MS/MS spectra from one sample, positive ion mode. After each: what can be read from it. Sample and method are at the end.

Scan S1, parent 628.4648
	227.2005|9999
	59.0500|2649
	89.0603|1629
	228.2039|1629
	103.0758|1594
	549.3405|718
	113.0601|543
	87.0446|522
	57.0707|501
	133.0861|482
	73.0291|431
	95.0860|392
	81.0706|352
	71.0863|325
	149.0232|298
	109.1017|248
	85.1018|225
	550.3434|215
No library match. No formula scored well. Low-mass fragments fit 113.0601 C6H9O2+, 103.0758 C5H11O2+, 89.0603 C4H9O2+, 87.0446 C4H7O2+, 59.0500 C3H7O+, 57.0707 C4H9+. Observed at 1532 s.

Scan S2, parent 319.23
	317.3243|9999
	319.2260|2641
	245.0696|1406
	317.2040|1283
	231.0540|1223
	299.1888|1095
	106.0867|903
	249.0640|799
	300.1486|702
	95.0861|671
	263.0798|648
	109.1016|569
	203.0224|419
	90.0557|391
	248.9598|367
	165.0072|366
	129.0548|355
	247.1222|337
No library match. No formula scored well. Low-mass fragments fit 109.1016 C8H13+, 106.0867 C4H12NO2+, 95.0861 C7H11+. Observed at 1534 s.

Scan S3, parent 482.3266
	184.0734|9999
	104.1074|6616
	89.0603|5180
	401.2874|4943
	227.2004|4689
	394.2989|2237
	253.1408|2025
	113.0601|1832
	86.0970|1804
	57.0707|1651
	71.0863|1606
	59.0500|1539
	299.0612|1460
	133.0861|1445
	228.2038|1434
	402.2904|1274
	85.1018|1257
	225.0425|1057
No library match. No formula scored well. Low-mass fragments fit 133.0861 C6H13O3+, 113.0601 C6H9O2+, 104.1074 C5H14NO+, 89.0603 C4H9O2+, 86.0970 C5H12N+, 85.1018 C6H13+, 71.0863 C5H11+, 59.0500 C3H7O+, 57.0707 C4H9+. Observed at 1534 s.

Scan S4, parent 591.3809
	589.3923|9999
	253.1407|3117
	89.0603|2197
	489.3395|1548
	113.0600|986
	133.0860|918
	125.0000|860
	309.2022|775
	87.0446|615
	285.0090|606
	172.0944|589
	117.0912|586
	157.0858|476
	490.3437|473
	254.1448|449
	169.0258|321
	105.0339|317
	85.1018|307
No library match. No formula scored well. Low-mass fragments fit 117.0912 C6H13O2+, 113.0600 C6H9O2+, 89.0603 C4H9O2+, 87.0446 C4H7O2+. Observed at 1533 s.

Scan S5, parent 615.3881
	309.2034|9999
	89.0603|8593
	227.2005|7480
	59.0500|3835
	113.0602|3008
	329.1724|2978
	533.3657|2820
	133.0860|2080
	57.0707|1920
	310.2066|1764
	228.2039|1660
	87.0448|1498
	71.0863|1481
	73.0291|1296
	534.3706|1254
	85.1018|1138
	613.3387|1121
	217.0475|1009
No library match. No formula scored well. Low-mass fragments fit 113.0602 C6H9O2+, 89.0603 C4H9O2+, 87.0448 C4H7O2+, 85.1018 C6H13+, 73.0291 C3H5O2+, 71.0863 C5H11+, 59.0500 C3H7O+. Observed at 1532 s.

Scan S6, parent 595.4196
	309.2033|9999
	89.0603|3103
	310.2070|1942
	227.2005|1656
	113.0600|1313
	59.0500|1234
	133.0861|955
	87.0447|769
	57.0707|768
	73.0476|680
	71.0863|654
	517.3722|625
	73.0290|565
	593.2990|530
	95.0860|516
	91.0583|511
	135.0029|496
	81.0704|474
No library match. No formula scored well. Low-mass fragments fit 133.0861 C6H13O3+, 113.0600 C6H9O2+, 95.0860 C7H11+, 89.0603 C4H9O2+, 87.0447 C4H7O2+, 73.0290 C3H5O2+, 71.0863 C5H11+, 59.0500 C3H7O+. Observed at 1532 s.

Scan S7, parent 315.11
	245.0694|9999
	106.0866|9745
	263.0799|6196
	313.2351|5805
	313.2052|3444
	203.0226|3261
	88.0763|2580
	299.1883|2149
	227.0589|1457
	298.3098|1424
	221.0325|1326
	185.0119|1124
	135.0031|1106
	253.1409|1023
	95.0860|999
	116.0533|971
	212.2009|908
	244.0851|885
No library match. No formula scored well. Low-mass fragments fit 106.0866 C4H12NO2+, 95.0860 C7H11+, 88.0763 C4H10NO+. Observed at 1529 s.

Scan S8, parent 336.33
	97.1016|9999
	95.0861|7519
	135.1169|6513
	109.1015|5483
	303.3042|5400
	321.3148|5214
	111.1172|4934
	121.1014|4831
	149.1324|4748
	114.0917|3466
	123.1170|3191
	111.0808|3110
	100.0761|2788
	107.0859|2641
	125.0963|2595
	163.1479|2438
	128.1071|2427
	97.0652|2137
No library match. No formula scored well. Low-mass fragments fit 135.1169 C10H15+, 128.1071 C7H14NO+, 125.0963 C8H13O+, 123.1170 C9H15+, 121.1014 C9H13+, 114.0917 C6H12NO+, 111.1172 C8H15+, 111.0808 C7H11O+, 109.1015 C8H13+, 107.0859 C8H11+, 100.0761 C5H10NO+, 97.1016 C7H13+, 97.0652 C6H9O+, 95.0861 C7H11+. Observed at 1529 s.

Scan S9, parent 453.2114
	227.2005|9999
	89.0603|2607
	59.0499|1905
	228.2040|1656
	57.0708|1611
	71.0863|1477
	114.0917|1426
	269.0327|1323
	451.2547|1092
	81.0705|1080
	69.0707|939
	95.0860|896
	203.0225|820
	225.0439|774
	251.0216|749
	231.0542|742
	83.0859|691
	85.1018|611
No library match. No formula scored well. Low-mass fragments fit 114.0917 C6H12NO+, 95.0860 C7H11+, 89.0603 C4H9O2+, 85.1018 C6H13+, 83.0859 C6H11+, 81.0705 C6H9+, 71.0863 C5H11+, 69.0707 C5H9+, 59.0499 C3H7O+. Observed at 1535 s.

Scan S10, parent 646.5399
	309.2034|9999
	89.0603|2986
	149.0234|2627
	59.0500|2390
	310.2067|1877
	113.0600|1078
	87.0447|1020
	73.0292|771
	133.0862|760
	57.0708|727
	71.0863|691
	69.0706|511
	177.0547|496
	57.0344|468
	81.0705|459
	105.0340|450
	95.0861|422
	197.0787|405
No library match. No formula scored well. Low-mass fragments fit 133.0862 C6H13O3+, 113.0600 C6H9O2+, 89.0603 C4H9O2+, 87.0447 C4H7O2+, 73.0292 C3H5O2+, 71.0863 C5H11+, 69.0706 C5H9+, 59.0500 C3H7O+. Observed at 1533 s.

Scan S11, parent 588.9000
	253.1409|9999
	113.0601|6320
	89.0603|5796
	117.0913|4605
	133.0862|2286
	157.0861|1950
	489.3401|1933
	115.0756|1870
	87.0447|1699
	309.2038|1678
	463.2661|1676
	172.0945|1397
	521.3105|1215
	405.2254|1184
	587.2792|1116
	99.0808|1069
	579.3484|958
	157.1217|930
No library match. No formula scored well. Low-mass fragments fit 133.0862 C6H13O3+, 117.0913 C6H13O2+, 115.0756 C6H11O2+, 113.0601 C6H9O2+, 99.0808 C6H11O+, 89.0603 C4H9O2+, 87.0447 C4H7O2+. Observed at 1535 s.

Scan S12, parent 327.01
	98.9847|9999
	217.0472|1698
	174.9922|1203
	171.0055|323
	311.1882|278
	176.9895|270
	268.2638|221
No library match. No formula scored well. Observed at 1535 s.

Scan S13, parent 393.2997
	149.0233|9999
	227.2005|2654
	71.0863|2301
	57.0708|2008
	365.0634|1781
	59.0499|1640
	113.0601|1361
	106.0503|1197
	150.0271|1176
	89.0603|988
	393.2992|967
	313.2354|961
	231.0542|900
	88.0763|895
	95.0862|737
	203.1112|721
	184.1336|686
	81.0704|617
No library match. No formula scored well. Low-mass fragments fit 113.0601 C6H9O2+, 106.0503 C3H8NO3+, 95.0862 C7H11+, 89.0603 C4H9O2+, 88.0763 C4H10NO+, 81.0704 C6H9+, 71.0863 C5H11+, 59.0499 C3H7O+. Observed at 1531 s.

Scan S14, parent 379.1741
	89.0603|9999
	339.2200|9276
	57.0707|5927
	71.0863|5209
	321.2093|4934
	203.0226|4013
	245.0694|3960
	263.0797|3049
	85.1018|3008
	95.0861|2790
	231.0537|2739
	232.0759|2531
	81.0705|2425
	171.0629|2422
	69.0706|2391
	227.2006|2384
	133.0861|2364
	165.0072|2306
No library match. No formula scored well. Low-mass fragments fit 95.0861 C7H11+, 89.0603 C4H9O2+, 85.1018 C6H13+, 81.0705 C6H9+, 71.0863 C5H11+, 69.0706 C5H9+, 57.0707 C4H9+. Observed at 1531 s.

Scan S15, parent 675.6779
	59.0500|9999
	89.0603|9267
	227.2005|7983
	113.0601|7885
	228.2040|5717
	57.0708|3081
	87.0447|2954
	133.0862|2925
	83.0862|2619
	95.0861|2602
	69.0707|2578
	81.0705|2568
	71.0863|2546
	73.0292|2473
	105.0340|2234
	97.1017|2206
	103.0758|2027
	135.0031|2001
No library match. No formula scored well. Low-mass fragments fit 133.0862 C6H13O3+, 113.0601 C6H9O2+, 103.0758 C5H11O2+, 97.1017 C7H13+, 95.0861 C7H11+, 89.0603 C4H9O2+, 87.0447 C4H7O2+, 83.0862 C6H11+, 81.0705 C6H9+, 73.0292 C3H5O2+, 71.0863 C5H11+, 69.0707 C5H9+, 59.0500 C3H7O+. Observed at 1532 s.

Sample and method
Species: Theonella swinhoei
MS platform: Q Exactive
Preparation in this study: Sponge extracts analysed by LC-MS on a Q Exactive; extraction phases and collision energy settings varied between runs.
Data set: Theonella swinhoei (white chemotype)
MassIVE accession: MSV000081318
